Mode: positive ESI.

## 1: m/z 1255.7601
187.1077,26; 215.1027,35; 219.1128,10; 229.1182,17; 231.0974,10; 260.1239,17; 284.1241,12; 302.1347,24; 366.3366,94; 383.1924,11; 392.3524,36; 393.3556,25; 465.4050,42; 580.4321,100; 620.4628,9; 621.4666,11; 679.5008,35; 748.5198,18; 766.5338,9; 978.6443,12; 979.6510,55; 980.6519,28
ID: Unassigned. Retention time: 8.4 min.

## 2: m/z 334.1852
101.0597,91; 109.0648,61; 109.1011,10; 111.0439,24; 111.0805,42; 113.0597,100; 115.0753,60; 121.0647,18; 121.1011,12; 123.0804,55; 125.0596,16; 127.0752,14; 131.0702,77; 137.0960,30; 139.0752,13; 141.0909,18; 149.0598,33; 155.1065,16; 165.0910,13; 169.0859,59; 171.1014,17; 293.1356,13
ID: Likely formula C15H24O7 ([M+NH4]+, ion C15H28NO7+). A better scan would help confirm this. Estimated probability 0.74. Retention time: 4.4 min.
Peak formulas, by exact mass: 171.1014 = C9H15O3+ (loss of C6H13NO4); 169.0859 = C9H13O3+ (loss of C6H15NO4); 165.0910 = C10H13O2+ (loss of C5H15NO5); 155.1065 = C9H15O2+ (loss of C6H13NO5); 149.0598 = C9H9O2+ (loss of C6H19NO5); 141.0909 = C8H13O2+ (loss of C7H15NO5); 139.0752 = C8H11O2+ (loss of C7H17NO5); 137.0960 = C9H13O+ (loss of C6H15NO6); 131.0702 = C6H11O3+; 127.0752 = C7H11O2+; 125.0596 = C7H9O2+; 123.0804 = C8H11O+; 121.1011 = C9H13+; 121.0647 = C8H9O+; 115.0753 = C6H11O2+; 113.0597 = C6H9O2+; 111.0805 = C7H11O+; 111.0439 = C6H7O2+; 109.1011 = C8H13+; 109.0648 = C7H9O+; 101.0597 = C5H9O2+

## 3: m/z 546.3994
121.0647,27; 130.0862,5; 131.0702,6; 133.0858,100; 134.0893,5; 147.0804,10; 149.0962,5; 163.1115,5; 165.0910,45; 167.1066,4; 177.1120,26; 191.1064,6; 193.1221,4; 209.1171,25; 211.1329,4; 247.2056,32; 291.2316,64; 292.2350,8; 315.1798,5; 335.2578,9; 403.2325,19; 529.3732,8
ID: [M+NH4]+ of C29H52O8; a weak lead is CCCCCCCCCc1ccc(OCCOCCOCCOCCOCCOCCOCCO)cc1 or something close to it. Estimated probability 0.51. Retention time: 7.7 min.
Ranked candidates for C29H52O8 [M+NH4]+: 21% CCCCCCCCCc1ccc(OCCOCCOCCOCCOCCOCCOCCO)cc1; 17% CCCCCCC(C)(C)c1ccc(OCCOCCOCCOCCOCCOCCOCCO)cc1; 62% not listed
Peak formulas, by exact mass: 529.3732 = C29H53O8+ (loss of NH3); 403.2325 = C20H35O8+ (loss of C9H21N); 315.1798 = C16H27O6+; 291.2316 = C19H31O2+; 247.2056 = C17H27O+; 211.1329 = C12H19O3+; 209.1171 = C12H17O3+; 193.1221 = C12H17O2+; 191.1064 = C12H15O2+; 167.1066 = C10H15O2+; 165.0910 = C10H13O2+; 163.1115 = C11H15O+; 149.0962 = C10H13O+; 147.0804 = C10H11O+; 131.0702 = C6H11O3+; 121.0647 = C8H9O+

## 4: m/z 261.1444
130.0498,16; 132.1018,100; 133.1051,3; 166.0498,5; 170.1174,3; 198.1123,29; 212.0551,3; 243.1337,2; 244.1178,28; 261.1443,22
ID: [M+H]+ of C11H20N2O5; a weak lead is gamma-Glutamylleucine, CC(C)CC(NC(=O)CCC(N)C(=O)O)C(=O)O or something close to it. Likely class: Carboxylic acids and derivatives. Estimated probability 0.67. Retention time: 1.0 min.
Ranked candidates for C11H20N2O5 [M+H]+: 67% gamma-Glutamylleucine, CC(C)CC(NC(=O)CCC(N)C(=O)O)C(=O)O; 9% gamma-Glu-Ile, CCC(C)C(NC(=O)CCC(N)C(=O)O)C(=O)O; 24% not listed
Peak formulas, by exact mass: 261.1443 = C11H21N2O5+ (precursor); 244.1178 = C11H18NO5+ (loss of NH3); 198.1123 = C10H16NO3+ (loss of CH5NO2); 166.0498 = C8H8NO3+ (loss of C3H13NO2); 132.1018 = C6H14NO2+ (loss of C5H7NO3); 130.0498 = C5H8NO3+ (loss of C6H13NO2)

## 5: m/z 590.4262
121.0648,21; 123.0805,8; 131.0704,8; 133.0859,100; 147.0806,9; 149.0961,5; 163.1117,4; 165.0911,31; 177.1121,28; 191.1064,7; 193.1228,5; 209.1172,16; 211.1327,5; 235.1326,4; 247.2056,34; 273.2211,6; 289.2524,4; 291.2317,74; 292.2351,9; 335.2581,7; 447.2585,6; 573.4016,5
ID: [M+NH4]+ of C31H56O9; a weak lead is CCCCCCCCCc1ccc(OCCOCCOCCOCCOCCOCCOCCOCCO)cc1 or something close to it. Estimated probability 0.52. Retention time: 7.7 min.
Ranked candidates for C31H56O9 [M+NH4]+: 32% CCCCCCCCCc1ccc(OCCOCCOCCOCCOCCOCCOCCOCCO)cc1; 6% CCCCCCC(C)(C)c1ccc(OCCOCCOCCOCCOCCOCCOCCOCCO)cc1; 4% CCC(C)CCC(CC)c1ccc(OCCOCCOCCOCCOCCOCCOCCOCCO)cc1; 4% CCCCC(CCCC)c1ccc(OCCOCCOCCOCCOCCOCCOCCOCCO)cc1; 3% CCCCCC(C)(CC)c1ccc(OCCOCCOCCOCCOCCOCCOCCOCCO)cc1; 51% not listed
Peak formulas, by exact mass: 573.4016 = C31H57O9+ (loss of NH3); 447.2585 = C22H39O9+ (loss of C9H21N); 291.2317 = C19H31O2+; 289.2524 = C20H33O+; 273.2211 = C19H29O+; 247.2056 = C17H27O+; 211.1327 = C12H19O3+; 209.1172 = C12H17O3+; 193.1228 = C12H17O2+; 191.1064 = C12H15O2+; 165.0911 = C10H13O2+; 149.0961 = C10H13O+; 147.0806 = C10H11O+; 131.0704 = C6H11O3+; 123.0805 = C8H11O+; 121.0648 = C8H9O+

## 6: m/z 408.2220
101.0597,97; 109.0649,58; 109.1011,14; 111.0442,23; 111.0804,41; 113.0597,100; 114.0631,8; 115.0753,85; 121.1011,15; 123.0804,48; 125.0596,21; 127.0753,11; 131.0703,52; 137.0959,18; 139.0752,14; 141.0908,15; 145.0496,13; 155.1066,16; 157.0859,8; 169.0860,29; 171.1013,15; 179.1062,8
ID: Likely formula C18H30O9 ([M+NH4]+, ion C18H34NO9+). Estimated probability 0.76. Retention time: 4.7 min.
Peak formulas, by exact mass: 179.1062 = C11H15O2+; 171.1013 = C9H15O3+; 169.0860 = C9H13O3+; 157.0859 = C8H13O3+; 155.1066 = C9H15O2+; 145.0496 = C6H9O4+; 141.0908 = C8H13O2+; 139.0752 = C8H11O2+; 137.0959 = C9H13O+; 131.0703 = C6H11O3+; 127.0753 = C7H11O2+; 125.0596 = C7H9O2+; 123.0804 = C8H11O+; 121.1011 = C9H13+; 115.0753 = C6H11O2+; 113.0597 = C6H9O2+; 111.0804 = C7H11O+; 111.0442 = C6H7O2+; 109.1011 = C8H13+; 109.0649 = C7H9O+; 101.0597 = C5H9O2+

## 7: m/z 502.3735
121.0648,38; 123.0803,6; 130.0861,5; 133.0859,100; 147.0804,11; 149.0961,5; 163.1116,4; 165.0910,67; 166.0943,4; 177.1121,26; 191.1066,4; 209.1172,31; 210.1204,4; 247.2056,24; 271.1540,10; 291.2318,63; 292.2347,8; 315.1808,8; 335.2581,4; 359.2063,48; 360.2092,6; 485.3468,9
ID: [M+NH4]+ of C27H48O7; a weak lead is CCCCCCCCCc1ccc(OCCOCCOCCOCCOCCOCCO)cc1 or something close to it. Estimated probability 0.51. Retention time: 7.8 min.
Ranked candidates for C27H48O7 [M+NH4]+: 37% CCCCCCCCCc1ccc(OCCOCCOCCOCCOCCOCCO)cc1; 29% CCCCCCC(C)(C)c1ccc(OCCOCCOCCOCCOCCOCCO)cc1; 4% CCC(C)CCC(CC)c1ccc(OCCOCCOCCOCCOCCOCCO)cc1; 30% not listed
Peak formulas, by exact mass: 485.3468 = C27H49O7+ (loss of NH3); 359.2063 = C18H31O7+ (loss of C9H21N); 315.1808 = C16H27O6+ (loss of C11H25NO); 271.1540 = C14H23O5+; 247.2056 = C17H27O+; 209.1172 = C12H17O3+; 191.1066 = C12H15O2+; 165.0910 = C10H13O2+; 163.1116 = C11H15O+; 149.0961 = C10H13O+; 147.0804 = C10H11O+; 123.0803 = C8H11O+; 121.0648 = C8H9O+

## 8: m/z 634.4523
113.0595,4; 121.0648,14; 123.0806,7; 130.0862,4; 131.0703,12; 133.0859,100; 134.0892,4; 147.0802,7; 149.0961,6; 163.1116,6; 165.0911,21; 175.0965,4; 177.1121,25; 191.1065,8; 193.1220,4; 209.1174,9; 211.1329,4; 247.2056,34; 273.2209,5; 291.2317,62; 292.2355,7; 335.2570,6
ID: [M+NH4]+ of C33H60O10; best candidate, uncertain: Nonoxynol-9, CCCCCCCCCc1ccc(OCCOCCOCCOCCOCCOCCOCCOCCOCCO)cc1. Estimated probability 0.52. Retention time: 7.6 min.
Ranked candidates for C33H60O10 [M+NH4]+: 52% Nonoxynol-9, CCCCCCCCCc1ccc(OCCOCCOCCOCCOCCOCCOCCOCCOCCO)cc1; 7% CCC(C)CCC(CC)c1ccc(OCCOCCOCCOCCOCCOCCOCCOCCOCCO)cc1; 6% CCC(C)CC(C)(CC)c1ccc(OCCOCCOCCOCCOCCOCCOCCOCCOCCO)cc1; 5% CCCCCCC(C)(C)c1ccc(OCCOCCOCCOCCOCCOCCOCCOCCOCCO)cc1; 30% not listed
Peak formulas, by exact mass: 335.2570 = C21H35O3+; 291.2317 = C19H31O2+; 273.2209 = C19H29O+; 247.2056 = C17H27O+; 211.1329 = C12H19O3+; 209.1174 = C12H17O3+; 191.1065 = C12H15O2+; 177.1121 = C8H17O4+; 175.0965 = C8H15O4+; 165.0911 = C10H13O2+; 163.1116 = C11H15O+; 149.0961 = C10H13O+; 147.0802 = C10H11O+; 133.0859 = C6H13O3+; 131.0703 = C6H11O3+; 123.0806 = C8H11O+; 121.0648 = C8H9O+

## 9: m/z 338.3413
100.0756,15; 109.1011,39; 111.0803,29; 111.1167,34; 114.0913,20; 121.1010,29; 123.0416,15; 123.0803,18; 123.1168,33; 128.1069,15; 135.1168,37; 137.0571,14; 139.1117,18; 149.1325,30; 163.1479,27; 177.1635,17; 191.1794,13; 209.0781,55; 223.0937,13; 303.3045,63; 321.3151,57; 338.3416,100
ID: A weak lead: FA 22:1 amide, C22H43NO, [M+H]+. Estimated probability 0.58. Retention time: 8.3 min.
Peak formulas, by exact mass: 338.3416 = C22H44NO+ (precursor); 321.3151 = C22H41O+ (loss of NH3); 303.3045 = C22H39+ (loss of H2O + NH3); 177.1635 = C13H21+ (loss of C9H23NO); 163.1479 = C12H19+ (loss of C10H25NO); 149.1325 = C11H17+ (loss of C11H27NO); 139.1117 = C9H15O+ (loss of C13H29N); 135.1168 = C10H15+; 128.1069 = C7H14NO+; 123.1168 = C9H15+; 123.0803 = C8H11O+; 121.1010 = C9H13+; 114.0913 = C6H12NO+; 111.1167 = C8H15+; 111.0803 = C7H11O+; 109.1011 = C8H13+; 100.0756 = C5H10NO+

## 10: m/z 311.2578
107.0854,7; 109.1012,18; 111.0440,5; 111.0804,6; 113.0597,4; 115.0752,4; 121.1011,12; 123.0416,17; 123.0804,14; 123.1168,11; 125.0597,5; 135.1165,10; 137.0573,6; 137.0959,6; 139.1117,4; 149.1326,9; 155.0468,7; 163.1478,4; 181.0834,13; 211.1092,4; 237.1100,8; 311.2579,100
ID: A weak lead: MG 16:1, C19H36O4, [M+H-H2O]+. Estimated probability 0.54. Retention time: 7.2 min.
Peak formulas, by exact mass: 311.2579 = C19H35O3+ (precursor); 163.1478 = C12H19+ (loss of C7H16O3); 149.1326 = C11H17+ (loss of C8H18O3); 139.1117 = C9H15O+ (loss of C10H20O2); 137.0959 = C9H13O+ (loss of C10H22O2); 135.1165 = C10H15+ (loss of C9H20O3); 125.0597 = C7H9O2+ (loss of C12H26O); 123.1168 = C9H15+ (loss of C10H20O3); 123.0804 = C8H11O+ (loss of C11H24O2); 121.1011 = C9H13+ (loss of C10H22O3); 115.0752 = C6H11O2+ (loss of C13H24O); 113.0597 = C6H9O2+ (loss of C13H26O); 111.0804 = C7H11O+; 111.0440 = C6H7O2+; 109.1012 = C8H13+; 107.0854 = C8H11+

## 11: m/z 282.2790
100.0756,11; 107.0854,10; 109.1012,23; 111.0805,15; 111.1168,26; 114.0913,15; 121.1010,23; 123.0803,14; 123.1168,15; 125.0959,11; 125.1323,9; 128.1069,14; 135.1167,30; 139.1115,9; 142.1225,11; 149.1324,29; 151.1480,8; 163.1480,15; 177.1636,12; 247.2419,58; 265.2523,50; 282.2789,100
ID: A weak lead: FA 18:1 amide, C18H35NO, [M+H]+. Estimated probability 0.52. Retention time: 8.3 min.
Peak formulas, by exact mass: 282.2789 = C18H36NO+ (precursor); 265.2523 = C18H33O+ (loss of NH3); 247.2419 = C18H31+ (loss of H2O + NH3); 151.1480 = C11H19+ (loss of C7H17NO); 149.1324 = C11H17+ (loss of C7H19NO); 142.1225 = C8H16NO+ (loss of C10H20); 139.1115 = C9H15O+ (loss of C9H21N); 135.1167 = C10H15+ (loss of C8H21NO); 128.1069 = C7H14NO+ (loss of C11H22); 125.1323 = C9H17+ (loss of C9H19NO); 125.0959 = C8H13O+ (loss of C10H23N); 123.1168 = C9H15+ (loss of C9H21NO); 123.0803 = C8H11O+ (loss of C10H25N); 121.1010 = C9H13+ (loss of C9H23NO); 114.0913 = C6H12NO+ (loss of C12H24); 111.1168 = C8H15+ (loss of C10H21NO); 111.0805 = C7H11O+ (loss of C11H25N); 109.1012 = C8H13+ (loss of C10H23NO); 107.0854 = C8H11+ (loss of C10H25NO); 100.0756 = C5H10NO+ (loss of C13H26)

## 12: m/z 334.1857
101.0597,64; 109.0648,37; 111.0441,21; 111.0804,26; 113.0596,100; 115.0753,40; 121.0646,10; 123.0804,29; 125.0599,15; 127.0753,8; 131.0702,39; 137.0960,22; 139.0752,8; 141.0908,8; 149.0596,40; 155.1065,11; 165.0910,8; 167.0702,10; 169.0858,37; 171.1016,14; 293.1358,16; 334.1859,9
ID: Likely formula C15H24O7 ([M+NH4]+, ion C15H28NO7+). Estimated probability 0.87. Retention time: 4.5 min.
Peak formulas, by exact mass: 334.1859 = C15H28NO7+ (precursor); 171.1016 = C9H15O3+ (loss of C6H13NO4); 169.0858 = C9H13O3+ (loss of C6H15NO4); 167.0702 = C9H11O3+ (loss of C6H17NO4); 165.0910 = C10H13O2+ (loss of C5H15NO5); 155.1065 = C9H15O2+ (loss of C6H13NO5); 149.0596 = C9H9O2+ (loss of C6H19NO5); 141.0908 = C8H13O2+ (loss of C7H15NO5); 139.0752 = C8H11O2+ (loss of C7H17NO5); 137.0960 = C9H13O+ (loss of C6H15NO6); 131.0702 = C6H11O3+; 127.0753 = C7H11O2+; 125.0599 = C7H9O2+; 123.0804 = C8H11O+; 121.0646 = C8H9O+; 115.0753 = C6H11O2+; 113.0596 = C6H9O2+; 111.0804 = C7H11O+; 111.0441 = C6H7O2+; 109.0648 = C7H9O+; 101.0597 = C5H9O2+

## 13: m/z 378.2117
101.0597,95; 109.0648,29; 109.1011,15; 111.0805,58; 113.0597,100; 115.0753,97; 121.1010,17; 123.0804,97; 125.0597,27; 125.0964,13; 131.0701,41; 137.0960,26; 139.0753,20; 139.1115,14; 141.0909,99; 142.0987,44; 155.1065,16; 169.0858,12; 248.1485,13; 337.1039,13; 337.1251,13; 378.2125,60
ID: Best ion formula, uncertain: C17H32NO8+. Estimated probability 0.58. Retention time: 6.8 min.
Peak formulas, by exact mass: 378.2125 = C17H32NO8+ (precursor); 248.1485 = C11H22NO5+ (loss of C6H10O3); 169.0858 = C9H13O3+; 155.1065 = C9H15O2+; 141.0909 = C8H13O2+; 139.1115 = C9H15O+; 139.0753 = C8H11O2+; 137.0960 = C9H13O+; 131.0701 = C6H11O3+; 125.0964 = C8H13O+; 125.0597 = C7H9O2+; 123.0804 = C8H11O+; 121.1010 = C9H13+; 115.0753 = C6H11O2+; 113.0597 = C6H9O2+; 111.0805 = C7H11O+; 109.1011 = C8H13+; 109.0648 = C7H9O+; 101.0597 = C5H9O2+

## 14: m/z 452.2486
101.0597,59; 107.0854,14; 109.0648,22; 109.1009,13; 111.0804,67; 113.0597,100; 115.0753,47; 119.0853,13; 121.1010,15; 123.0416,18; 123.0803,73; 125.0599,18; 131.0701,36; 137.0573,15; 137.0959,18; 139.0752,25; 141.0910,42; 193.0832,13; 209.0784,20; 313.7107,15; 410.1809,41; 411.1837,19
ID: Best ion formula, uncertain: C20H38NO10+. Estimated probability 0.55. Retention time: 6.4 min.
Peak formulas, by exact mass: 141.0910 = C8H13O2+; 139.0752 = C8H11O2+; 137.0959 = C9H13O+; 131.0701 = C6H11O3+; 125.0599 = C7H9O2+; 123.0803 = C8H11O+; 121.1010 = C9H13+; 119.0853 = C9H11+; 115.0753 = C6H11O2+; 113.0597 = C6H9O2+; 111.0804 = C7H11O+; 109.1009 = C8H13+; 109.0648 = C7H9O+; 107.0854 = C8H11+; 101.0597 = C5H9O2+

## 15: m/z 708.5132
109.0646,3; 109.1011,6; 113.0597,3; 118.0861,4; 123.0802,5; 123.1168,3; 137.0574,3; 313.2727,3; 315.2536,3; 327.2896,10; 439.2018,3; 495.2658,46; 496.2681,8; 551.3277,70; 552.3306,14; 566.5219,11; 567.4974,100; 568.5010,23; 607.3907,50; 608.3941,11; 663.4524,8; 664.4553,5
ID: Best ion formula, uncertain: C37H75NO9P+. A better scan would help confirm this. Some main peaks are unassigned, so the spectrum may be mixed. Retention time: 8.4 min.

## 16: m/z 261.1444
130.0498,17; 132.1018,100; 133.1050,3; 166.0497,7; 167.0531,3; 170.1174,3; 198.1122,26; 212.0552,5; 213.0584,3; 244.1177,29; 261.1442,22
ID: [M+H]+ of C11H20N2O5; a weak lead is gamma-Glutamylleucine, CC(C)CC(NC(=O)CCC(N)C(=O)O)C(=O)O or something close to it. Estimated probability 0.67. Retention time: 1.0 min.
Ranked candidates for C11H20N2O5 [M+H]+: 67% gamma-Glutamylleucine, CC(C)CC(NC(=O)CCC(N)C(=O)O)C(=O)O; 9% gamma-Glu-Ile, CCC(C)C(NC(=O)CCC(N)C(=O)O)C(=O)O; 24% not listed
Peak formulas, by exact mass: 261.1442 = C11H21N2O5+ (precursor); 244.1177 = C11H18NO5+ (loss of NH3); 198.1122 = C10H16NO3+ (loss of CH5NO2); 166.0497 = C8H8NO3+ (loss of C3H13NO2); 132.1018 = C6H14NO2+ (loss of C5H7NO3); 130.0498 = C5H8NO3+ (loss of C6H13NO2)

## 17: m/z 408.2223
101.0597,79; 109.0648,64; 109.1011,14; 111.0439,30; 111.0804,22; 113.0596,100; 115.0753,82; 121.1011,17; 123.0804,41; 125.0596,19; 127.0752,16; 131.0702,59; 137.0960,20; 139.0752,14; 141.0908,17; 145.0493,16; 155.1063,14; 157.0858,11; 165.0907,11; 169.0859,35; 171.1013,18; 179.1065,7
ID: Likely formula C18H30O9 ([M+NH4]+, ion C18H34NO9+). Estimated probability 0.76. Retention time: 4.6 min.
Peak formulas, by exact mass: 179.1065 = C11H15O2+; 171.1013 = C9H15O3+; 169.0859 = C9H13O3+; 165.0907 = C10H13O2+; 157.0858 = C8H13O3+; 155.1063 = C9H15O2+; 145.0493 = C6H9O4+; 141.0908 = C8H13O2+; 139.0752 = C8H11O2+; 137.0960 = C9H13O+; 131.0702 = C6H11O3+; 127.0752 = C7H11O2+; 125.0596 = C7H9O2+; 123.0804 = C8H11O+; 121.1011 = C9H13+; 115.0753 = C6H11O2+; 113.0596 = C6H9O2+; 111.0804 = C7H11O+; 111.0439 = C6H7O2+; 109.1011 = C8H13+; 109.0648 = C7H9O+; 101.0597 = C5H9O2+

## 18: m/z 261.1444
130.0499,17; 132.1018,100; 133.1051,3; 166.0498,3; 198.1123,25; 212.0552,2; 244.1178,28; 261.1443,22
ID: [M+H]+ of C11H20N2O5; a weak lead is gamma-Glutamylleucine, CC(C)CC(NC(=O)CCC(N)C(=O)O)C(=O)O or something close to it. Estimated probability 0.67. Retention time: 1.1 min.
Ranked candidates for C11H20N2O5 [M+H]+: 67% gamma-Glutamylleucine, CC(C)CC(NC(=O)CCC(N)C(=O)O)C(=O)O; 9% gamma-Glu-Ile, CCC(C)C(NC(=O)CCC(N)C(=O)O)C(=O)O; 24% not listed
Peak formulas, by exact mass: 261.1443 = C11H21N2O5+ (precursor); 244.1178 = C11H18NO5+ (loss of NH3); 198.1123 = C10H16NO3+ (loss of CH5NO2); 132.1018 = C6H14NO2+ (loss of C5H7NO3); 130.0499 = C5H8NO3+ (loss of C6H13NO2)

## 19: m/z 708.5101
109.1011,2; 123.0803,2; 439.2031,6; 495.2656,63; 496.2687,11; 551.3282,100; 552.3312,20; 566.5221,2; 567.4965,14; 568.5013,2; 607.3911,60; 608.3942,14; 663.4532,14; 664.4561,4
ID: Losses from the precursor: C2H7N to 663.4532. Tentative formulas, best first: C37H76NO7P2+ 0.33. Retention time: 8.6 min.

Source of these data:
Organism: Streptomyces sp.
Acquired on: Q Exactive
Preparation in this study: Strains grown 14 days at 28 C on solid ISP-2 in 96-deep-well plates, extracted with methanol by sonication, dried, redissolved in 50% methanol. Kinetex C18 UHPLC, Q Exactive, positive mode DDA.
Material: culture extract
Method: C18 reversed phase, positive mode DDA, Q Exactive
Medium: ISP-2 agar
Time: 14 days
Extract: methanol
Data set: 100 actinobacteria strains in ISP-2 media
